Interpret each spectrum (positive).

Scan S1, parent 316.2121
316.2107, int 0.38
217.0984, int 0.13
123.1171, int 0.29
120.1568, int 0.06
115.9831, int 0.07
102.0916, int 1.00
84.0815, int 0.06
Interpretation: C16H30NO5+; most likely C16H29NO5 as [M+H]+. No structure assigned. (p = 0.88). Retention time: 1.9 min.
Possible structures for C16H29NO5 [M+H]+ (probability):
- COC(=O)CCC(=O)OCCN1C(C)(C)CC(O)CC1(C)C 11%
- CC1(C)CC(OC(=O)CCCC(=O)O)CC(C)(C)N1CCO (in silico) 3%
- COC(=O)CCC(=O)OC1CC(C)(C)N(CCO)C(C)(C)C1 (in silico) 3%
- other 83%

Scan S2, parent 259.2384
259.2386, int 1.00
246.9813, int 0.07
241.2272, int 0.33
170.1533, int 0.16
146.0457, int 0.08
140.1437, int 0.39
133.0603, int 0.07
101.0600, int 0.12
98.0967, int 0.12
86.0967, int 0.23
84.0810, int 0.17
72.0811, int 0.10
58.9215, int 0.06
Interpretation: Losses from the precursor: H2O to 241.2272. Fragments: 241.2272 C14H29N2O+, 170.1533 C10H20NO+, 140.1437 C9H18N+, 98.0967 C6H12N+, 86.0967 C5H12N+, 84.0810 C5H10N+. C14H31N2O2+; most likely C14H30N2O2 as [M+H]+. No structure assigned. (p = 0.85). Retention time: 2.2 min.

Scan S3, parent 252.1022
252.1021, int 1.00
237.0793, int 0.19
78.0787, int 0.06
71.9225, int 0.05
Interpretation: Tentative composition C16H14NO2+. A better scan would help confirm this. (p = 0.77). Retention time: 2.1 min.

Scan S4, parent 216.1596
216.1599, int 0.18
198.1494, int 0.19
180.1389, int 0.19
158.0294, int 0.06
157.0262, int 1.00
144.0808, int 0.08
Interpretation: Losses from the precursor: H2O to 198.1494, 2 H2O to 180.1389. Fragment formulas: 198.1494 C11H20NO2+, 180.1389 C11H18NO+. Tentative composition C11H22NO3+. Much of the strong signal is not assigned to this ion. Retention time: 2.0 min.

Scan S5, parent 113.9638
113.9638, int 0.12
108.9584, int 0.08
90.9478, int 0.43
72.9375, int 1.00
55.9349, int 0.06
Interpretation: Likely inorganic or metal-containing ion. (p = 0.80). Retention time: 1.8 min.

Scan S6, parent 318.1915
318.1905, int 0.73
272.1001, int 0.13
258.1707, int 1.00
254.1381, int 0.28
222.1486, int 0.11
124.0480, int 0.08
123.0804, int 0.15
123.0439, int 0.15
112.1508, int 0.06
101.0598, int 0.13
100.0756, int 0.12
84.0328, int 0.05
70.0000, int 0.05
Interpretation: Losses from the precursor: C2H4O2 to 258.1707. Assigned ions: 258.1707 C13H24NO4+, 254.1381 C13H20NO4+. Tentative composition C15H28NO6+. (p = 0.69). Retention time: 2.2 min.

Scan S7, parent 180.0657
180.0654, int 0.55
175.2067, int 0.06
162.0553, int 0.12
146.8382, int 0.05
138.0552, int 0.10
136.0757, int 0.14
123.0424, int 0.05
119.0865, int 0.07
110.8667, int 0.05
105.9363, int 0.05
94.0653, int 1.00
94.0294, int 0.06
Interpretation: Losses from the precursor: H2O to 162.0553, CO2 to 136.0757, C3H2O3 to 94.0653. Main product ions: 162.0553 C9H8NO2+, 138.0552 C7H8NO2+, 136.0757 C8H10NO+, 94.0653 C6H8N+. [M+H]+ of C9H9NO3, probably 4-Acetamidobenzoic acid, CC(=O)Nc1ccc(C(=O)O)cc1. (p = 0.89). Retention time: 2.0 min.
Possible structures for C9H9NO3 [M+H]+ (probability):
- 4-Acetamidobenzoic acid, CC(=O)Nc1ccc(C(=O)O)cc1 89%
- other 11%

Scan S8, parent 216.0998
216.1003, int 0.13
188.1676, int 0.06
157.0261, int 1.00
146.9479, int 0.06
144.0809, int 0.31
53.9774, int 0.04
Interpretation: Losses from the precursor: C3H9N to 157.0261. Main product ions: 157.0261 C8H6NaO2+, 144.0809 C10H10N+. C11H15NNaO2+; most likely C11H15NO2 as [M+Na]+. No structure assigned. (p = 0.74). Retention time: 1.8 min.

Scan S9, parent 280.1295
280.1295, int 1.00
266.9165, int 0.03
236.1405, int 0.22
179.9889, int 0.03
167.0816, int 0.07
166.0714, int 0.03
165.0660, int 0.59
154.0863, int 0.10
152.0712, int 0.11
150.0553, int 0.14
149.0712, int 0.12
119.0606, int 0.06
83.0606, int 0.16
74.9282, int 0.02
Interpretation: Losses from the precursor: CO2 to 236.1405. By mass alone: 167.0816 C8H11N2O2+, 154.0863 C8H12NO2+, 152.0712 C8H10NO2+, 119.0606 C7H7N2+, 83.0606 C4H7N2+. No formula scored well. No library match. Retention time: 2.1 min.

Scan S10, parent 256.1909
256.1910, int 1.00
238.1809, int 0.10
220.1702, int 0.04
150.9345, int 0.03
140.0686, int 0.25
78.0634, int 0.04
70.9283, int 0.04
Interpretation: Losses from the precursor: H2O to 238.1809, 2 H2O to 220.1702. Fragments: 238.1809 C14H24NO2+, 220.1702 C14H22NO+. Tentative composition C14H26NO3+. Retention time: 2.1 min.

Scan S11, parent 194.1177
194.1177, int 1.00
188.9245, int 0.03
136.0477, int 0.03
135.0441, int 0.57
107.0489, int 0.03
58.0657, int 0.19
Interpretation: Losses from the precursor: C3H9N to 135.0441. Main product ions: 135.0441 C8H7O2+, 107.0489 C7H7O+, 58.0657 C3H8N+. Tentatively (4-carboxyphenyl)methyl-trimethylazanium, C[N+](C)(C)Cc1ccc(C(=O)O)cc1 (C11H16NO2, [M]+). (p = 0.57). Retention time: 2.1 min.
Possible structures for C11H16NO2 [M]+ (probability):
- (4-carboxyphenyl)methyl-trimethylazanium, C[N+](C)(C)Cc1ccc(C(=O)O)cc1 57%
- (3-carboxyphenyl)methyl-trimethylazanium, C[N+](C)(C)Cc1cccc(C(=O)O)c1 6%
- other 37%

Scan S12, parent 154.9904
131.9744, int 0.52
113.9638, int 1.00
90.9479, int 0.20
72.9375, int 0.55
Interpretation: Likely inorganic or metal-containing ion. (p = 0.80). Retention time: 2.1 min.

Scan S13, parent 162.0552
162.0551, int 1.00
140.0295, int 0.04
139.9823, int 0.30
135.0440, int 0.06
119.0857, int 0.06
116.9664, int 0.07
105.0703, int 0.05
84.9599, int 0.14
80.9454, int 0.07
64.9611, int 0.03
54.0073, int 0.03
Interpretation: Losses from the precursor: HCN to 135.0440. Ion formula C9H8NO2+; adduct and structure open. A better scan would help confirm this. Retention time: 2.1 min.

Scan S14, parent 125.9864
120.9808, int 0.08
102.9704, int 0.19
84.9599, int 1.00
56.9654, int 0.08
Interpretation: Probably not a sample metabolite as such: calcium adduct ion, CaC3H4NO2+. (p = 0.65). Retention time: 2.2 min.

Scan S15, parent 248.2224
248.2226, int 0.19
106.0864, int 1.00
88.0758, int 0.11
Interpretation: Fragment formulas: 106.0864 C4H12NO2+, 88.0758 C4H10NO+. C13H30NO3+; most likely C13H29NO3 as [M+H]+. No structure assigned. (p = 0.78). Retention time: 2.2 min.

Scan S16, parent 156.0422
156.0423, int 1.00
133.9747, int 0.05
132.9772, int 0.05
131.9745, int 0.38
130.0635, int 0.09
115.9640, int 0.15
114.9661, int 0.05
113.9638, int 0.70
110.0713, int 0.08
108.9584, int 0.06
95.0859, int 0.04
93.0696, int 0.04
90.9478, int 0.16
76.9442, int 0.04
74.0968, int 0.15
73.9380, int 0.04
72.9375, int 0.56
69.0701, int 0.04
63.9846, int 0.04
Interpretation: No formula scored well. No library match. Retention time: 1.9 min.

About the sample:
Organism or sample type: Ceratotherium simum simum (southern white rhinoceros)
MS platform: Q Exactive
Preparation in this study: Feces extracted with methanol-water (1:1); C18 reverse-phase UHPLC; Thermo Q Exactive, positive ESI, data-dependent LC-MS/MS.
Sample: extract: methanol-water (1:1); material: feces; sex: female; setting: zoo; health: healthy; latitude and longitude as deposited: 32.88 N, 117.23 W; method: C18 reverse phase, positive ESI, Q Exactive
Study: SD Zoo - Rhino fecal samples 2019
